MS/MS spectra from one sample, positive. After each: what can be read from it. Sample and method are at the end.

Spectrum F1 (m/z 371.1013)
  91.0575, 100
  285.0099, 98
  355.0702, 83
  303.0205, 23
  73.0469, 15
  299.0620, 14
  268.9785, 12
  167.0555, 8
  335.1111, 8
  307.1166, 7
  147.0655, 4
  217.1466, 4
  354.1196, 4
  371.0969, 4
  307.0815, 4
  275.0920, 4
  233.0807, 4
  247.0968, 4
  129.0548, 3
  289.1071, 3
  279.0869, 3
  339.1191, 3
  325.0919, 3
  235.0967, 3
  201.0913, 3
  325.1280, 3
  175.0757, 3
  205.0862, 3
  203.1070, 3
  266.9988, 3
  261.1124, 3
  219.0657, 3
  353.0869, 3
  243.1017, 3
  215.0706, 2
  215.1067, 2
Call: [M+Na]+ of C15H19F3N2O2S; a weak lead is COC(=O)CCN1CCN(c2cccc(SC(F)(F)F)c2)CC1 or something close to it. (p = 0.55). It comes off at 8.6 min.
Annotated peaks: 355.0702 C14H15F3N2NaO2S+ loss of CH4; 91.0575 C4H11S+

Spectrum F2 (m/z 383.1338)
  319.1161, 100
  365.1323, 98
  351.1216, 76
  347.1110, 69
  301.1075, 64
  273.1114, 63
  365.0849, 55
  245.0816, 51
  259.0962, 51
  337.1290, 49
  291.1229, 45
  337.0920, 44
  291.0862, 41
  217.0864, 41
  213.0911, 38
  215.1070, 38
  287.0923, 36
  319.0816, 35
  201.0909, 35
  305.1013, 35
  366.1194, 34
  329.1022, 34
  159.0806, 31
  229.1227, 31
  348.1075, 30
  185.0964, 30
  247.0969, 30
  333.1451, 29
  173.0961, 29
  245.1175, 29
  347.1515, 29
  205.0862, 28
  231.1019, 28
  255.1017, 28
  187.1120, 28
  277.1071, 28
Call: C18H23O9+; most likely C18H22O9 as [M+H]+. No structure assigned. (p = 0.92). It comes off at 8.7 min.
Annotated peaks: 337.1290 C17H21O7+ loss of CH2O2; 337.0920 C16H17O8+ loss of C2H6O; 329.1022 C18H17O6+ loss of 3 H2O; 319.0816 C16H15O7+ loss of C2H8O2; 305.1013 C16H17O6+ loss of C2H6O3; 301.1075 C17H17O5+ loss of CH6O4; 291.1229 C16H19O5+ loss of C2H4O4; 291.0862 C15H15O6+ loss of C3H8O3; 287.0923 C16H15O5+ loss of C2H8O4; 277.1071 C15H17O5+; 259.0962 C15H15O4+; 255.1017 C16H15O3+; 247.0969 C14H15O4+; 245.1175 C15H17O3+; 245.0816 C14H13O4+; 231.1019 C14H15O3+; 229.1227 C15H17O2+; 217.0864 C13H13O3+; 215.1070 C14H15O2+; 213.0911 C14H13O2+; 205.0862 C12H13O3+; 201.0909 C13H13O2+; 187.1120 C13H15O+; 185.0964 C13H13O+; 173.0961 C12H13O+; 159.0806 C11H11O+

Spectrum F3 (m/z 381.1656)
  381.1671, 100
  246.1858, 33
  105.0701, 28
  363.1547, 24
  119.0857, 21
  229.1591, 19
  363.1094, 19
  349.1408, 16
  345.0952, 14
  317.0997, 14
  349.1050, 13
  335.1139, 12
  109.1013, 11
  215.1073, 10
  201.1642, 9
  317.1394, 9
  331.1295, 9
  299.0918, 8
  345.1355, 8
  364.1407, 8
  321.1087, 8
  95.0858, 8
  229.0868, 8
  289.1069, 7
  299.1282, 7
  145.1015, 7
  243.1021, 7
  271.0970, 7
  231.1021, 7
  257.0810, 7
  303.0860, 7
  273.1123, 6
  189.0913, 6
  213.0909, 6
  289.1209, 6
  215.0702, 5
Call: Losses from the precursor: H2O to 363.1547, CH4O to 349.1408. Candidate ion formulas, none certain: C18H25N2O7+ (score 0.89, explains 72%). If right, neutral C18H24N2O7, [M+H]+. Assuming C18H25N2O7+: peaks explained: 363.1547 C18H23N2O6+, 349.1408 C17H21N2O6+, 335.1139 C17H19O7+, 331.1295 C17H19N2O5+, 321.1087 C15H17N2O6+, 303.0860 C16H15O6+, 299.0918 C17H15O5+, 289.1069 C16H17O5+, 273.1123 C16H17O4+, 271.0970 C16H15O4+, 257.0810 C15H13O4+, 246.1858 C16H24NO+, 243.1021 C15H15O3+, 231.1021 C14H15O3+, 229.1591 C16H21O+, 229.0868 C14H13O3+, 215.1073 C14H15O2+, 215.0702 C13H11O3+, 213.0909 C14H13O2+, 201.1642 C15H21+, 189.0913 C12H13O2+, 145.1015 C11H13+, 119.0857 C9H11+, 109.1013 C8H13+, 105.0701 C8H9+, 95.0858 C7H11+. It comes off at 8.7 min.

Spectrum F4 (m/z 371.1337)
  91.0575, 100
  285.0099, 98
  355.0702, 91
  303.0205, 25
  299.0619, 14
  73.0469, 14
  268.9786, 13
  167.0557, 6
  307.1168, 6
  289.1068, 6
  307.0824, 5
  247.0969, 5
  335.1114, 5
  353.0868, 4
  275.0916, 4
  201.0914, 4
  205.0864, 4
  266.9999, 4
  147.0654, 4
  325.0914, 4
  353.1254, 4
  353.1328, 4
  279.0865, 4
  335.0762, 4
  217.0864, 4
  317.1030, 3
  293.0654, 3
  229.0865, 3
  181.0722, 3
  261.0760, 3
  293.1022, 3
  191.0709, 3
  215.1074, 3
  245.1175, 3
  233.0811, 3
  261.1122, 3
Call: Likely siloxane background ion. (p = 0.95). It comes off at 8.8 min.

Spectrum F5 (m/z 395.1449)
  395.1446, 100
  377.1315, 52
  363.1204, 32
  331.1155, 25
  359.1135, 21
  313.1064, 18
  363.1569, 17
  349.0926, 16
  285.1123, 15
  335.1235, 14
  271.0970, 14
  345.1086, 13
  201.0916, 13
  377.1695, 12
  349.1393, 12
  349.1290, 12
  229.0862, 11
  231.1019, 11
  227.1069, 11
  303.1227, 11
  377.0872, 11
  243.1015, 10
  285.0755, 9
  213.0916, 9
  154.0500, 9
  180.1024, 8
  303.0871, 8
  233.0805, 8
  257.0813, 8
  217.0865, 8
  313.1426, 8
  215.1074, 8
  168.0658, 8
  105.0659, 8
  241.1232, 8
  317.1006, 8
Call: Likely metal adduct ion. (p = 0.67). It comes off at 8.9 min.

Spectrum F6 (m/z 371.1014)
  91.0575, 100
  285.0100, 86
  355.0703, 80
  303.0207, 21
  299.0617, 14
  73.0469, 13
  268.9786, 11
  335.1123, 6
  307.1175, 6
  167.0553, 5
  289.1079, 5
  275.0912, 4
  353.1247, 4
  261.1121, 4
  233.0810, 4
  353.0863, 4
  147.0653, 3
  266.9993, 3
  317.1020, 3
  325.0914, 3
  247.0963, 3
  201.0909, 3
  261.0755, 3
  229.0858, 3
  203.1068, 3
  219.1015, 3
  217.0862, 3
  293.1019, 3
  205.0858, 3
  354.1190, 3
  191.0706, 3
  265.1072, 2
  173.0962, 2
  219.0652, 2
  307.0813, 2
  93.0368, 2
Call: [M+Na]+ of C15H19F3N2O2S; a weak lead is COC(=O)CCN1CCN(c2cccc(SC(F)(F)F)c2)CC1 or something close to it. (p = 0.55). It comes off at 9.0 min.
Annotated peaks: 355.0703 C14H15F3N2NaO2S+ loss of CH4; 289.1079 C14H19F2O2S+ loss of CFN2Na; 275.0912 C13H17F2O2S+ loss of C2H2FN2Na; 91.0575 C4H11S+

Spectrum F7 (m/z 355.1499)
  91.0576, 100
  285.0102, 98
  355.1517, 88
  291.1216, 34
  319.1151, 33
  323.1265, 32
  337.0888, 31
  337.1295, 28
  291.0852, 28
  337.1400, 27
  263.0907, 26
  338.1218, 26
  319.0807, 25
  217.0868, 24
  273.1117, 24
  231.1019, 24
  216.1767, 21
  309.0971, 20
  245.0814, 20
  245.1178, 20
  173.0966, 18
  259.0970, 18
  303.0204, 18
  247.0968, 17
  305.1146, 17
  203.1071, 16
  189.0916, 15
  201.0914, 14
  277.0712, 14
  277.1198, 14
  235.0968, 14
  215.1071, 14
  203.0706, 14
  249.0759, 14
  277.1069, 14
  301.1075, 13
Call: Tentative composition C16H23N2O7+. Another ion of the same compound would help confirm this. It comes off at 8.7 min.

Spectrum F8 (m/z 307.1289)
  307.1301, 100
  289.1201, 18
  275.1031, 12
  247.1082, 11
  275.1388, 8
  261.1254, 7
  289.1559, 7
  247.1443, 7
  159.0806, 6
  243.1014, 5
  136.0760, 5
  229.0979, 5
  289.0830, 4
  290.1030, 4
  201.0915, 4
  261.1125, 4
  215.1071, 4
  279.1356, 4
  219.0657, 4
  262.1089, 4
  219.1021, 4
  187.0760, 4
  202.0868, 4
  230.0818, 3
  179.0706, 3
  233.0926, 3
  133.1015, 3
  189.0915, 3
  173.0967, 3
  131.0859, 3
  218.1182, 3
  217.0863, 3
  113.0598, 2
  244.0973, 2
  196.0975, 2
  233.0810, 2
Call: Ion formula C15H19N2O5+; adduct and structure open. (p = 0.99). It comes off at 8.6 min.
Annotated peaks: 307.1301 precursor; 290.1030 C15H16NO5+ loss of NH3; 275.1031 C14H15N2O4+ loss of CH4O; 247.1082 C13H15N2O3+ loss of C2H4O2; 244.0973 C14H14NO3+ loss of CH5NO2; 233.0926 C12H13N2O3+ loss of C3H6O2; 233.0810 C13H13O4+ loss of C2H6N2O; 230.0818 C13H12NO3+ loss of C2H7NO2; 229.0979 C13H13N2O2+ loss of C2H6O3; 219.1021 C13H15O3+ loss of C2H4N2O2; 219.0657 C12H11O4+ loss of C3H8N2O; 218.1182 C13H16NO2+ loss of C2H3NO3; 217.0863 C13H13O3+ loss of C2H6N2O2; 215.1071 C14H15O2+ loss of CH4N2O3; 202.0868 C12H12NO2+; 201.0915 C13H13O2+; 196.0975 C10H14NO3+; 189.0915 C12H13O2+; 187.0760 C12H11O2+; 179.0706 C10H11O3+; 173.0967 C12H13O+; 159.0806 C11H11O+; 136.0760 C8H10NO+; 133.1015 C10H13+; 131.0859 C10H11+; 113.0598 C6H9O2+

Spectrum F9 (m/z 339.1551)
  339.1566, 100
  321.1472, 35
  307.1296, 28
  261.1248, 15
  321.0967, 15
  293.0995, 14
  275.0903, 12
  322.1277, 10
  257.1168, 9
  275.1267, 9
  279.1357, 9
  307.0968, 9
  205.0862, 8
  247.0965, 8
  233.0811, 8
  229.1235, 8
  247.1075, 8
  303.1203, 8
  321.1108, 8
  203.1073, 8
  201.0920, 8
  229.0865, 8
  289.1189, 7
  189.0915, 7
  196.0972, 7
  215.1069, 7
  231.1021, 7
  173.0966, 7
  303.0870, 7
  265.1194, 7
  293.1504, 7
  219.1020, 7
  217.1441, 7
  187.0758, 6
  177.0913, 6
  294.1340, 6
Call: Tentative composition C16H23N2O6+. Another ion of the same compound would help confirm this. (p = 0.84). It comes off at 8.8 min.
Annotated peaks: 339.1566 precursor; 307.1296 C15H19N2O5+ loss of CH4O; 294.1340 C15H20NO5+ loss of CH3NO; 293.1504 C15H21N2O4+ loss of CH2O2; 289.1189 C15H17N2O4+ loss of CH6O2; 265.1194 C13H17N2O4+ loss of C3H6O2; 247.1075 C13H15N2O3+ loss of C3H8O3; 247.0965 C14H15O4+ loss of C2H8N2O2; 233.0811 C13H13O4+; 231.1021 C14H15O3+; 229.1235 C15H17O2+; 229.0865 C14H13O3+; 219.1020 C13H15O3+; 215.1069 C14H15O2+; 205.0862 C12H13O3+; 203.1073 C13H15O2+; 201.0920 C13H13O2+; 196.0972 C10H14NO3+; 189.0915 C12H13O2+; 187.0758 C12H11O2+; 177.0913 C11H13O2+; 173.0966 C12H13O+

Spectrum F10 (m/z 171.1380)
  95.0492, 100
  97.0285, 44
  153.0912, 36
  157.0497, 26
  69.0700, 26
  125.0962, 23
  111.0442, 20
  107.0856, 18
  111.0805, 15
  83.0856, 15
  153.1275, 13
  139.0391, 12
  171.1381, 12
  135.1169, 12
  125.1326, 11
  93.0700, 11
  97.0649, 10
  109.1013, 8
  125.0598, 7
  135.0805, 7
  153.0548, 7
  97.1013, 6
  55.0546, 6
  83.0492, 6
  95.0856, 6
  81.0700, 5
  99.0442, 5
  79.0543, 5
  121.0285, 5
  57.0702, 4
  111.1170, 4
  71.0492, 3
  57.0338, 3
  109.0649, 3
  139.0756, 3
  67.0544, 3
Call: C10H19O2+; most likely C10H18O2 as [M+H]+. No structure assigned. Some main peaks are unassigned, so the spectrum may be mixed. It comes off at 8.9 min.

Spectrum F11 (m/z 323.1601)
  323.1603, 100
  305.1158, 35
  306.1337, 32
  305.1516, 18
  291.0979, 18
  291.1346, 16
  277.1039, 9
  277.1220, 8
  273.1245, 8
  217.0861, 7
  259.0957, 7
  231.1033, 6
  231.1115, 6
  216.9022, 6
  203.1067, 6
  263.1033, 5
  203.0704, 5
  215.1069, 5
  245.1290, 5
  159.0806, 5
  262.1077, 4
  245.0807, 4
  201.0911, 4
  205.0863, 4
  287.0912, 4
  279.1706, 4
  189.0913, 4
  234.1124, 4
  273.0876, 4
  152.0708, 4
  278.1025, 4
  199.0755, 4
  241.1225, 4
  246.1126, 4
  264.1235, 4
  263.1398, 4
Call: Ion formula C16H23N2O5+; adduct and structure open. (p = 0.91). It comes off at 8.9 min.
Annotated peaks: 323.1603 precursor; 306.1337 C16H20NO5+ loss of NH3; 291.1346 C15H19N2O4+ loss of CH4O; 279.1706 C15H23N2O3+ loss of CO2; 278.1025 C14H16NO5+ loss of C2H7N; 273.1245 C15H17N2O3+ loss of CH6O2; 264.1235 C14H18NO4+ loss of C2H5NO; 263.1398 C14H19N2O3+ loss of C2H4O2; 263.1033 C13H15N2O4+ loss of C3H8O; 262.1077 C14H16NO4+ loss of C2H7NO; 246.1126 C14H16NO3+ loss of C2H7NO2; 245.1290 C14H17N2O2+ loss of C2H6O3; 245.0807 C14H13O4+ loss of C2H10N2O; 234.1124 C13H16NO3+ loss of C3H7NO2; 217.0861 C13H13O3+; 215.1069 C14H15O2+; 205.0863 C12H13O3+; 203.1067 C13H15O2+; 203.0704 C12H11O3+; 201.0911 C13H13O2+; 199.0755 C13H11O2+; 189.0913 C12H13O2+; 159.0806 C11H11O+; 152.0708 C8H10NO2+

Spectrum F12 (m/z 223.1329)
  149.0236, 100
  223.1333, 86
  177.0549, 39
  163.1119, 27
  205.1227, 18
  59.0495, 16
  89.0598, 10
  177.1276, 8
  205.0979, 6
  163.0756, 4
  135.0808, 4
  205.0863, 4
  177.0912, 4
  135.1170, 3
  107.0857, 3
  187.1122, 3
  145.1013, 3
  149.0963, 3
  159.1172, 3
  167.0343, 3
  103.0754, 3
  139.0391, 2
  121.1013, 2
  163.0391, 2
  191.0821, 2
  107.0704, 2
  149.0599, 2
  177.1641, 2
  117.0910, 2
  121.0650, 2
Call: C13H19O3+; most likely C13H18O3 as [M+H]+. No structure assigned. It comes off at 8.7 min.

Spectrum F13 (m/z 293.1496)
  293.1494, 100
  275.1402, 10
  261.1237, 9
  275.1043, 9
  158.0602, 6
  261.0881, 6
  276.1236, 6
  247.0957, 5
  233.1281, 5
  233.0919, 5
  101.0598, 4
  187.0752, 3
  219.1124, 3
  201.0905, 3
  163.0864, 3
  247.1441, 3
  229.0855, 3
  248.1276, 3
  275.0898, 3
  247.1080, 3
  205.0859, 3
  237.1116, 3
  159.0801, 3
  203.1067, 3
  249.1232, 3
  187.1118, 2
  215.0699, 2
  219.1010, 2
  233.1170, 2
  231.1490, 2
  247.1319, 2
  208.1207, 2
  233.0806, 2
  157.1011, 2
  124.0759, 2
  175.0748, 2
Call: C15H21N2O4+; most likely C15H20N2O4 as [M+H]+. No structure assigned. (p = 0.79). It comes off at 8.9 min.
Annotated peaks: 293.1494 precursor; 276.1236 C15H18NO4+ loss of NH3; 275.1402 C15H19N2O3+ loss of H2O; 261.1237 C14H17N2O3+ loss of CH4O; 249.1232 C13H17N2O3+ loss of C2H4O; 248.1276 C14H18NO3+ loss of CH3NO; 247.1441 C14H19N2O2+ loss of CH2O2; 247.1080 C13H15N2O3+ loss of C2H6O; 237.1116 C13H17O4+ loss of C2H4N2; 233.1281 C13H17N2O2+ loss of C2H4O2; 233.1170 C14H17O3+ loss of CH4N2O; 233.0919 C12H13N2O3+ loss of C3H8O; 233.0806 C13H13O4+ loss of C2H8N2; 231.1490 C14H19N2O+ loss of CH2O3; 229.0855 C14H13O3+ loss of CH8N2O; 219.1124 C12H15N2O2+ loss of C3H6O2; 219.1010 C13H15O3+ loss of C2H6N2O; 215.0699 C13H11O3+ loss of C2H10N2O; 208.1207 C11H16N2O2+•; 205.0859 C12H13O3+ loss of C3H8N2O; 203.1067 C13H15O2+ loss of C2H6N2O2; 201.0905 C13H13O2+ loss of C2H8N2O2; 187.1118 C13H15O+; 187.0752 C12H11O2+; 175.0748 C11H11O2+; 163.0864 C9H11N2O+; 159.0801 C11H11O+; 158.0602 C10H8NO+; 157.1011 C12H13+; 124.0759 C7H10NO+; 101.0598 C5H9O2+

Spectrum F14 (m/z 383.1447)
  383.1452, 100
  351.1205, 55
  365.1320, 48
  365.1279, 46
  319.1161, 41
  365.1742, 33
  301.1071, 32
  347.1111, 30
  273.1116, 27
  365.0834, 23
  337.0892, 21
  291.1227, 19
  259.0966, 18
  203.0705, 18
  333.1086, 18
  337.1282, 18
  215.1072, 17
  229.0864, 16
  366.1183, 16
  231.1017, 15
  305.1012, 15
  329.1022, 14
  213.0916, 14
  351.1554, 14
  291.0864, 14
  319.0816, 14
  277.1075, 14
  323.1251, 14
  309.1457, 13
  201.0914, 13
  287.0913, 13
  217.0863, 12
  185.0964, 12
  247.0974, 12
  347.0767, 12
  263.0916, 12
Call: Losses from the precursor: NH3 to 366.1183, C2H2O3 to 309.1457. It comes off at 8.6 min.

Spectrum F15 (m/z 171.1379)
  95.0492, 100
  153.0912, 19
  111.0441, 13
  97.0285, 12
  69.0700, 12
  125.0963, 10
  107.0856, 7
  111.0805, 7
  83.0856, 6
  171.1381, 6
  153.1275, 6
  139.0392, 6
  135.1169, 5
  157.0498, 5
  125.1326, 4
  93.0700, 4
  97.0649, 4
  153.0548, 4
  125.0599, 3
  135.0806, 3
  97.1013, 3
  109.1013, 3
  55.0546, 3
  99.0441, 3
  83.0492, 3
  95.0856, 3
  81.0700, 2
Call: C10H19O2+; most likely C10H18O2 as [M+H]+. No structure assigned. Some main peaks are unassigned, so the spectrum may be mixed. It comes off at 8.5 min.

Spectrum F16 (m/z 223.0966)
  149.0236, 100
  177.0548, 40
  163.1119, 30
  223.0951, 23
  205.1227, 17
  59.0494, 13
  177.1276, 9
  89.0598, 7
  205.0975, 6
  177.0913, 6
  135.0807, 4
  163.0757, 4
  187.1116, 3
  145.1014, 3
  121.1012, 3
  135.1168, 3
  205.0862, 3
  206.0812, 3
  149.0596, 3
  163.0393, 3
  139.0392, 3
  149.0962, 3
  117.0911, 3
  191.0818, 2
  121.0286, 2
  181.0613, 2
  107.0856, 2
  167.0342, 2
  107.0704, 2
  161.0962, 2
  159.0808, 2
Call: [M+H]+ of C12H14O4; a weak lead is Diethyl phthalate, CCOC(=O)c1ccccc1C(=O)OCC or something close to it. (p = 0.58). It comes off at 8.7 min.
Ranked candidates for C12H14O4 [M+H]+: Diethyl phthalate, CCOC(=O)c1ccccc1C(=O)OCC: 0.23; none of these: 0.77
Annotated peaks: 223.0951 precursor; 177.0913 C11H13O2+ loss of CH2O2; 177.0548 C10H9O3+ loss of C2H6O; 163.0757 C10H11O2+ loss of C2H4O2; 149.0236 C8H5O3+ loss of C4H10O; 135.0807 C9H11O+ loss of C3H4O3; 89.0598 C4H9O2+; 59.0494 C3H7O+

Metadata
Source given for the study: environmental samples
Study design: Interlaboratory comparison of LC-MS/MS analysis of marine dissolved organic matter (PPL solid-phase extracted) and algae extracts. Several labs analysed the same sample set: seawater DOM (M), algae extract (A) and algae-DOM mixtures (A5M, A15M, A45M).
Method: laboratory 24
Extract: PPL solid-phase extraction
Material: algae extract 45% in marine DOM
Title: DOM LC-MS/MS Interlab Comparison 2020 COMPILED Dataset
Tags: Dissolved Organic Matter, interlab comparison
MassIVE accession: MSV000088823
